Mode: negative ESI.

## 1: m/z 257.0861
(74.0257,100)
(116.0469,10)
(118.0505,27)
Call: Tentative composition C8H17O9-. Another ion of the same compound would help confirm this. Much of the strong signal is not assigned to this ion. Observed at 5.7 min.

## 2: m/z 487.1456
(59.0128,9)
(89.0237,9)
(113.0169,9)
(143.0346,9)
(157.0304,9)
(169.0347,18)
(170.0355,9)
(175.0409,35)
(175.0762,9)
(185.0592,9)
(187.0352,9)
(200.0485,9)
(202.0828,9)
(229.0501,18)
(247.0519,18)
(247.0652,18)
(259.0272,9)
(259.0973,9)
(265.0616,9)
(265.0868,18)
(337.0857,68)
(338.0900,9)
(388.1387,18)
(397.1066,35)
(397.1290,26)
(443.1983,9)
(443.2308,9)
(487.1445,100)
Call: Tentative composition C21H27O13-. A better scan would help confirm this. Observed at 5.7 min.

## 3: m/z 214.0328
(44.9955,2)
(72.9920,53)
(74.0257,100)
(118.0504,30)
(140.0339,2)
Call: Low-mass fragments fit 118.0504 C4H8NO3-, 74.0257 C2H4NO2-, 72.9920 C2HO3-. Possible markers: 74.0257 (glycinate). Observed at 5.7 min.

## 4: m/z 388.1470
(59.0150,8) <C2H3O2->
(71.0129,8) <C3H3O2->
(73.0377,8)
(74.0197,8)
(85.0260,8)
(88.0401,24) <C3H6NO2->
(89.0198,8)
(101.0220,8)
(101.0290,8)
(109.0402,8) <C5H5N2O->
(113.0184,8)
(113.0348,16) <C4H5N2O2->
(118.0505,8) <C4H8NO3->
(119.0358,16)
(127.0524,32) <C5H7N2O2->
(130.0619,24) <C4H8N3O2->
(141.0635,16)
(144.0430,16)
(145.0634,55)
(184.0665,24)
(185.0592,32)
(202.0848,100)
(247.0652,16)
(247.0740,16) <C12H11N2O4->
(259.1041,32) <C9H15N4O5->
(274.1051,16) <C10H16N3O6->
(366.1173,16)
(388.1443,92) <C14H22N5O8- (precursor)>
Call: Tentative composition C14H22N5O8-. (p = 0.59). Observed at 5.7 min.
Possible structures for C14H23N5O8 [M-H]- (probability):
  0.14 NCC(=O)NC(CCC(=O)NCC(=O)NC(CCC(N)=O)C(=O)O)C(=O)O
  0.03 CC(NC(=O)CNC(=O)CNC(=O)CNC(=O)C(N)CCC(=O)O)C(=O)O (in silico)
  0.83 not listed

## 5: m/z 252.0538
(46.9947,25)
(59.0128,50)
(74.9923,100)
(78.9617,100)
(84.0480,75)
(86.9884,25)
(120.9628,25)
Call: Tentative composition C8H14NO6S-. Much of the strong signal is not assigned to this ion. Observed at 5.8 min.

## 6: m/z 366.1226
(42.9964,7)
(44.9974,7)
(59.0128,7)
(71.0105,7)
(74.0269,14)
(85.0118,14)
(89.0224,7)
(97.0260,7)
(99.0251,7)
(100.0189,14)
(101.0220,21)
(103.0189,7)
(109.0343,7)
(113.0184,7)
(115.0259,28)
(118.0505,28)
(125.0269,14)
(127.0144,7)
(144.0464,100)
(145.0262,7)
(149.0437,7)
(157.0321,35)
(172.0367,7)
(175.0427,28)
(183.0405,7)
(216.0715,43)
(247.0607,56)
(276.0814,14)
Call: Low-mass fragments fit 118.0505 C4H8NO3-, 59.0128 C2H3O2-. Observed at 5.7 min.

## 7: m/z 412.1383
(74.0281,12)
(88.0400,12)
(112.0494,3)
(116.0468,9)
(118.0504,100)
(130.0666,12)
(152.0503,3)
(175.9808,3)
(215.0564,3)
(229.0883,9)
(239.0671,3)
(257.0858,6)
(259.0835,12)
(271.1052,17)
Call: Ranked ion formulas (unconfirmed): C15H27NO10P- (score 0.34, explains 96%). Low-mass fragments fit 130.0666 C9H8N-, 118.0504 C4H8NO3-, 88.0400 C3H6NO2-. Observed at 5.7 min.

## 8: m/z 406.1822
(40.0194,3)
(59.0171,12)
(71.0140,3)
(72.0825,6) <C4H10N->
(74.0220,3)
(89.0237,4) <C3H5O3->
(100.0399,32) <C4H6NO2->
(100.0779,4) <C5H10NO->
(101.0290,8)
(118.0504,100) <C4H8NO3->
(119.0357,9) <C4H7O4->
(141.1018,16)
(142.0497,3)
(185.0916,90)
(186.1061,3)
(215.0626,4)
(259.0926,57) <C10H15N2O6->
(406.1766,14)
Call: Ion C16H28N3O9-, likely [M-H]- of C16H29N3O9; structure open. (p = 0.82). Observed at 5.8 min.

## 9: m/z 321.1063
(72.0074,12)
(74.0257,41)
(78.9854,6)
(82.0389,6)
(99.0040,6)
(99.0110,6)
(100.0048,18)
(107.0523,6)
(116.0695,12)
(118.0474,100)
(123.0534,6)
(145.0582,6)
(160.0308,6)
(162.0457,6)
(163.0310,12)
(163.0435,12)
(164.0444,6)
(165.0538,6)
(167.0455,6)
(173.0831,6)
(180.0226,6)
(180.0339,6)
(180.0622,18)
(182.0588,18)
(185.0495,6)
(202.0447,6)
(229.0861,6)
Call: Low-mass fragments fit 100.0048 C3H2NO3-, 74.0257 C2H4NO2-. Possible markers: 74.0257 (glycinate). Observed at 5.7 min.

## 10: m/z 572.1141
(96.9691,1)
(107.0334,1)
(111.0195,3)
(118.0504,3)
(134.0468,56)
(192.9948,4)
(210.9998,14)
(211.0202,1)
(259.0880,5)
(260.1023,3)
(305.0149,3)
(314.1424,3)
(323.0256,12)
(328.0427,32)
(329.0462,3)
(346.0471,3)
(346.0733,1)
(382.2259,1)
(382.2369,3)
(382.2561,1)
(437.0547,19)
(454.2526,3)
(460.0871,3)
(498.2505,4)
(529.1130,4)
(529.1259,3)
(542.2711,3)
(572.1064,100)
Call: Ranked ion formulas (unconfirmed): C18H27N3O16P- (score 0.27, explains 80%). Observed at 5.7 min.

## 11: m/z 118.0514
(44.9992,5) <CHO2->
(56.0144,8) <C2H2NO->
(74.0257,100) <C2H4NO2- glycinate>
Call: Likely threonine, CC(O)C(N)C(=O)O (C4H9NO3, [M-H]-). (p = 0.73). Observed at 5.7 min.
Possible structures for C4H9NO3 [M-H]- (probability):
  0.73 threonine, CC(O)C(N)C(=O)O
  0.05 1-amino-1,3-dihydroxybutan-2-one, CC(O)C(=O)C(N)O
  0.03 CC(O)C(O)C=NO (in silico)
  0.19 not listed

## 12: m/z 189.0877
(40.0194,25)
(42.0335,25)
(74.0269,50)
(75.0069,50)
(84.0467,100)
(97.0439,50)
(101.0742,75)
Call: Tentative composition C7H13N2O4-. Much of the strong signal is not assigned to this ion. Observed at 5.7 min.

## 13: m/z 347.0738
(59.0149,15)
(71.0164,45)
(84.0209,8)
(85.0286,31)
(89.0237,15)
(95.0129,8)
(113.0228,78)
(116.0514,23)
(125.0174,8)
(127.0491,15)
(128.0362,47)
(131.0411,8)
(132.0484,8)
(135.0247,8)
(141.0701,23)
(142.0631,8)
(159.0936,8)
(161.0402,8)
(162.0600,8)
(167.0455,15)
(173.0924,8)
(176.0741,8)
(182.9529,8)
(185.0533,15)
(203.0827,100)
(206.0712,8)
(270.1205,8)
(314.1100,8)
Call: Tentative composition C11H20ClO10-. Another ion of the same compound would help confirm this. Much of the strong signal is not assigned to this ion. Observed at 5.8 min.

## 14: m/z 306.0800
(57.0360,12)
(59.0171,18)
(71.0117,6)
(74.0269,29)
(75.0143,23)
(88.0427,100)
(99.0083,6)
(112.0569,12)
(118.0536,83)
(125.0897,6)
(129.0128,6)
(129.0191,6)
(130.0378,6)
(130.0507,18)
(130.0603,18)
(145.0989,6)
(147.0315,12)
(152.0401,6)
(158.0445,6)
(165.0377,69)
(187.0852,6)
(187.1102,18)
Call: Tentative composition C11H16NO9-. Possibly formed in the source. Much of the strong signal is not assigned to this ion. Observed at 5.7 min.

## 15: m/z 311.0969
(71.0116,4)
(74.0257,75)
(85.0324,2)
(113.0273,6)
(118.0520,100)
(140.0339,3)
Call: Composition C11H19O10-; not identified further. A better scan would help confirm this. Much of the strong signal is not assigned to this ion. Observed at 5.7 min.

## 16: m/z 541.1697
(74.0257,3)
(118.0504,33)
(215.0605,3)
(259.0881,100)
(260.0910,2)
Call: Ranked ion formulas (unconfirmed): C23H29N2O13- (score 0.22, explains 95%). Low-mass fragments fit 118.0504 C4H8NO3-. Observed at 5.7 min.

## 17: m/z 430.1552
(71.0128,3)
(74.0257,15) <C2H4NO2->
(89.0237,3)
(113.0258,16) <C5H5O3->
(118.0504,100) <C4H8NO3->
(161.0456,4)
Call: Tentative composition C15H28NO13-. (p = 0.50). Observed at 5.7 min.

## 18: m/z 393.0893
(59.0117,25)
(73.0268,25)
(74.0269,100)
(74.9875,25) <C2FO2->
(76.0363,25)
(84.0415,25)
(89.0210,25) <C4H3F2->
(118.0504,75) <C4H8NO3->
(118.0627,25)
(119.0587,50)
(120.0527,50)
(120.0604,25)
(123.0098,75)
(123.0191,50) <C5H3N2O2->
(128.0378,50)
(134.0452,25) <C4H8NO4->
(201.1330,25)
(252.0527,50)
(275.0479,25)
Call: Tentative composition C15H16F3N2O7-. Another ion of the same compound would help confirm this. (p = 0.85). Observed at 5.7 min.

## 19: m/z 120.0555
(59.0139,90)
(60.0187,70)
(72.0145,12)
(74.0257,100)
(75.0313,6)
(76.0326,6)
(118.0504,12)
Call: Low-mass fragments fit 74.0257 C2H4NO2-, 59.0139 C2H3O2-. Possible markers: 74.0257 (glycinate). Observed at 5.7 min.

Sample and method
Source: Homo sapiens
MS platform: ABI Sciex 6600 TripleTOF
Preparation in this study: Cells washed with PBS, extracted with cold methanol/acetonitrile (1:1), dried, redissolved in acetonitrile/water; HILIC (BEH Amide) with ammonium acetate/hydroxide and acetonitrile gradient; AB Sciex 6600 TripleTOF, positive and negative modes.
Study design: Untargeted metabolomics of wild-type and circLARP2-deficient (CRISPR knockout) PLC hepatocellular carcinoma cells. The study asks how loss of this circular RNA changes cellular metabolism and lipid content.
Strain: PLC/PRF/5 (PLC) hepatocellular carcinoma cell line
Material: Cultured cells
Genotype: wild type
Run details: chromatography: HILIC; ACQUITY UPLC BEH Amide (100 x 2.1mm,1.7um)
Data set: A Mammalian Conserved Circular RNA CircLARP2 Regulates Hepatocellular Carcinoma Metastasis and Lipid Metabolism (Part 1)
